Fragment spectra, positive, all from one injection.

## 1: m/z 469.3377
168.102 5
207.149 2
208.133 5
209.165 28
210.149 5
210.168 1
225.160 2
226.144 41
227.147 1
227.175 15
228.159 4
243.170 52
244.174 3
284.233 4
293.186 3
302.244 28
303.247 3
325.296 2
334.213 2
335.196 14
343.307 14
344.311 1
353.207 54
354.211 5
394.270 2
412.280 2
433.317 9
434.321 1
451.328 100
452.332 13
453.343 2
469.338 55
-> C24H45N4O5+; most likely C24H44N4O5 as [M+H]+. No structure assigned. Retention time: 36.1 min.
Structure candidates for C24H44N4O5 [M+H]+, most likely first: O=C1CCCCC(=O)NCCCCCCNC(=O)CC(O)CCC(=O)NCCCCCCN1 (in silico), p=9% | O=C1CCCCC(=O)NCCCCCCNC(=O)C(O)CCCC(=O)NCCCCCCN1 (in silico), p=3% | O=C1CCCCC(=O)NCCCCC(O)CNC(=O)CCCCC(=O)NCCCCCCN1 (in silico), p=3% | not listed, p=85%
Annotated peaks: 469.338 C24H45N4O5+ precursor | 451.328 C24H43N4O4+ | 433.317 C24H41N4O3+ | 353.207 C18H29N2O5+ | 343.307 C18H39N4O2+ | 302.244 C15H32N3O3+ | 243.170 C12H23N2O3+ | 228.159 C12H22NO3+ | 227.175 C12H23N2O2+ | 226.144 C12H20NO3+ | 210.149 C12H20NO2+ | 209.165 C12H21N2O+ | 208.133 C12H18NO2+ | 168.102 C9H14NO2+

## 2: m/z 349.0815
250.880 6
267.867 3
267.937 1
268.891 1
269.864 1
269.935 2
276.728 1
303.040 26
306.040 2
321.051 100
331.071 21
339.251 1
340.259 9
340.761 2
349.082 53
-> Precursor loses H2O to 331.071, C2H4 to 321.051, C2H6O to 303.040. Candidate ion formulas, none certain: C19H13N2O5+ (score 0.62, explains 58%); C17H18O6P+ (score 0.19, explains 55%). Top candidate: [M+H]+ of C19H12N2O5. If C19H13N2O5+: fragments: 331.071 C19H11N2O4+, 321.051 C17H9N2O5+. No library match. Retention time: 36.8 min.

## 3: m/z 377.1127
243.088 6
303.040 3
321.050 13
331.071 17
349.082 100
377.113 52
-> Precursor loses C2H4 to 349.082, C2H6O to 331.071, C4H8 to 321.050. Candidate ion formulas, none certain: C21H17N2O5+ (score 0.49, explains 100%). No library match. Retention time: 35.7 min.

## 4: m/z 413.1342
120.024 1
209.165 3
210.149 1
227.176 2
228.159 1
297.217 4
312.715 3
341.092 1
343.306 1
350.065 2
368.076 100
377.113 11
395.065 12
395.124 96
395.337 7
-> Precursor loses H2O to 395.124, 2 H2O to 377.113, C2H7N to 368.076. Candidate ion formulas, none certain: C21H21N2O7+ (score 0.66, explains 66%); C16H26N2NaO7S+ (score 0.34, explains 75%). Top candidate: [M+H]+ of C21H20N2O7. If C21H21N2O7+: assigned ions: 395.124 C21H19N2O6+, 377.113 C21H17N2O5+, 368.076 C19H14NO7+. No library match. Retention time: 35.9 min.

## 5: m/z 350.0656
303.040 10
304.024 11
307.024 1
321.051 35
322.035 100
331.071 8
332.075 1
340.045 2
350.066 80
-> Precursor loses C2H4 to 322.035, C2H6O to 304.024. Formula: undetermined. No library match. Retention time: 36.9 min.

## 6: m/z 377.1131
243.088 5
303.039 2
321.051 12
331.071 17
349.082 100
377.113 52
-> Precursor loses C2H4 to 349.082, C2H6O to 331.071, C4H8 to 321.051. Candidate ion formulas, none certain: C21H17N2O5+ (score 0.47, explains 100%). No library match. Retention time: 36.4 min.

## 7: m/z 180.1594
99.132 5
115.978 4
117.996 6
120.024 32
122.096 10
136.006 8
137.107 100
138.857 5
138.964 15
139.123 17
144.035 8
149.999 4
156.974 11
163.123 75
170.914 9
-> Formula: undetermined. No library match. Retention time: 36.7 min.

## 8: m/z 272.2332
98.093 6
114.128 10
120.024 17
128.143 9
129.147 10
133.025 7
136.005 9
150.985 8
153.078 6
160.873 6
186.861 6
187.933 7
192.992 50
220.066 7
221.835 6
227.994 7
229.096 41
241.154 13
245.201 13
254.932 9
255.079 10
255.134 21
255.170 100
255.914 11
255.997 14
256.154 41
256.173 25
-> By mass alone: 128.143 C8H18N+, 114.128 C7H16N+. Formula: undetermined. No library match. Retention time: 36.3 min.

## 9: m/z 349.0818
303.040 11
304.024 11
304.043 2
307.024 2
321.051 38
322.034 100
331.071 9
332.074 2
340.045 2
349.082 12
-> Precursor loses C2H4 to 321.051, C2H7N to 304.024, C2H6O to 303.040. Formula: undetermined. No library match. Retention time: 36.3 min.

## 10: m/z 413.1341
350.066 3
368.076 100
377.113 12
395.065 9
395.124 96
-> Precursor loses H2O to 395.124, 2 H2O to 377.113, C2H7N to 368.076. Candidate ion formulas, none certain: C21H21N2O7+ (score 0.65, explains 89%). Top candidate: [M+H]+ of C21H20N2O7. If C21H21N2O7+: main product ions: 395.124 C21H19N2O6+, 377.113 C21H17N2O5+, 368.076 C19H14NO7+. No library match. Retention time: 36.5 min.

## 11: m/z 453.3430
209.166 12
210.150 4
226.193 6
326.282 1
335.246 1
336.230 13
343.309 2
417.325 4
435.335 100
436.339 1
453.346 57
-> Tentatively O=C1CCCCC(=O)NCCCCCCNC(=O)CCCCC(=O)NCCCCCCN1 (C24H44N4O4, [M+H]+). Likely class: Lactams. Retention time: 36.1 min.
Structure candidates for C24H44N4O4 [M+H]+, most likely first: O=C1CCCCC(=O)NCCCCCCNC(=O)CCCCC(=O)NCCCCCCN1, p=65% | O=C1CCCCCNC(=O)CCCCCNC(=O)CCCCCNC(=O)CCCCCN1, p=8% | not listed, p=27%
Annotated peaks: 453.346 C24H45N4O4+ precursor | 435.335 C24H43N4O3+ | 209.166 C12H21N2O+

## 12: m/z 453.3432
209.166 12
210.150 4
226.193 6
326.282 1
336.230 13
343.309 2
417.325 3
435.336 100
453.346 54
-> Tentatively O=C1CCCCC(=O)NCCCCCCNC(=O)CCCCC(=O)NCCCCCCN1 or a related isomer (C24H44N4O4, [M+H]+). Likely class: Lactams. Retention time: 36.6 min.
Structure candidates for C24H44N4O4 [M+H]+, most likely first: O=C1CCCCC(=O)NCCCCCCNC(=O)CCCCC(=O)NCCCCCCN1, p=38% | O=C1CCCCCNC(=O)CCCCCNC(=O)CCCCCNC(=O)CCCCCN1, p=8% | not listed, p=54%
Annotated peaks: 453.346 C24H45N4O4+ precursor | 435.336 C24H43N4O3+ | 209.166 C12H21N2O+

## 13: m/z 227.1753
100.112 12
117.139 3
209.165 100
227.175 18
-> C12H23N2O2+; most likely C12H22N2O2 as [M+H]+. No structure assigned. Retention time: 36.7 min.
Structure candidates for C12H22N2O2 [M+H]+, most likely first: 1,8-diazacyclotetradecane-2,7-dione, O=C1CCCCC(=O)NCCCCCCN1, p=23% | not listed, p=77%
Annotated peaks: 227.175 C12H23N2O2+ precursor | 209.165 C12H21N2O+ | 100.112 C6H14N+

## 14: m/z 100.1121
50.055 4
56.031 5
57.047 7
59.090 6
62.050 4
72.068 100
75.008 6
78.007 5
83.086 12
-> Composition C6H14N+; not identified further. Much of the strong signal is not assigned to this ion. Retention time: 36.2 min.

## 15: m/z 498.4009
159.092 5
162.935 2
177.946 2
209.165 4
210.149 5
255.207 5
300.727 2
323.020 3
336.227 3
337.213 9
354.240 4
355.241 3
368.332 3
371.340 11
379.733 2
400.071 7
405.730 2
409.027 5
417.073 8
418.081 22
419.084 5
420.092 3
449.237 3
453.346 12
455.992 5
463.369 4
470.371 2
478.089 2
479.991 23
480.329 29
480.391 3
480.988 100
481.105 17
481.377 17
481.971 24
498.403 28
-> Precursor loses NH3 to 481.377, C2H7N to 453.346. Formula: undetermined. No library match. Retention time: 36.2 min.

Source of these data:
Source given for the study: environmental samples
MS platform: LTQ Orbitrap Velos Pro
Time: day 0
Material: stream water
Treatment: DBNPA biocide
Microcosm type: biotic
Health: hydraulic fracturing impacted
Setting: Alex Branch stream
Data set: The impacts of the biocide 2-2-dibromo-3-nitrilopropionamide on microbial community structure and degradation potential in streams impacted by hydraulic fracturing activity
